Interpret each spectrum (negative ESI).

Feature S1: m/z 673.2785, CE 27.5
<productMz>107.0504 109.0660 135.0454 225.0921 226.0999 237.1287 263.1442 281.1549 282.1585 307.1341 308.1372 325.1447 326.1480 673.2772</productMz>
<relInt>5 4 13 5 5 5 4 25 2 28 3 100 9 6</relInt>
Formula: undetermined. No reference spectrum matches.

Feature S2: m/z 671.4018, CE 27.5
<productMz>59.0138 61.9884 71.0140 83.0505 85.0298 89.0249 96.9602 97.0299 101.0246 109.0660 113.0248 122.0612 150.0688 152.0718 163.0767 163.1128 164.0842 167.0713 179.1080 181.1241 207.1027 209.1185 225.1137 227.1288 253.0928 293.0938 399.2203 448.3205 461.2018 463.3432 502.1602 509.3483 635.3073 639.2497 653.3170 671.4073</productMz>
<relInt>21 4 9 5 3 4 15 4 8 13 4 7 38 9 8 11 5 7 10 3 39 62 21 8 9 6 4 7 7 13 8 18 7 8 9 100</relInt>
Neutral losses: C6H10O5 to 509.3483. Formula candidates: C35H59O12- 0.85. If C35H59O12-: fragments: 509.3483 C29H49O7-, 463.3432 C28H47O5-, 253.0928 C9H17O8-, 227.1288 C12H19O4-, 225.1137 C12H17O4-, 209.1185 C12H17O3-, 207.1027 C12H15O3-, 181.1241 C11H17O2-, 179.1080 C11H15O2-, 167.0713 C9H11O3-, 163.1128 C11H15O-, 163.0767 C10H11O2-, 113.0248 C5H5O3-, 109.0660 C7H9O-, 101.0246 C4H5O3-, 97.0299 C5H5O2-, 89.0249 C3H5O3-, 85.0298 C4H5O2-, 83.0505 C5H7O-, 71.0140 C3H3O2-, 59.0138 C2H3O2-. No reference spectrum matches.

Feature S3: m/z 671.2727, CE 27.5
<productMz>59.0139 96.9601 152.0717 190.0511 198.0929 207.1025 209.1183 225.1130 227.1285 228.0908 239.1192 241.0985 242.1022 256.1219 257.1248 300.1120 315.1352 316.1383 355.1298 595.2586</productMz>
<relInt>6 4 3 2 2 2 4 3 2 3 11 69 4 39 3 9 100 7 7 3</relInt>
By mass alone: 59.0139 C2H3O2-. Formula candidates: C36H39N4O9- 0.25. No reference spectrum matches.

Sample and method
Species named by the depositors: Amorpha fruticosa
Instrument: Q Exactive
Study: Reference metabolome of Amorpha fruticosa, several tissues, redundant spectra removed
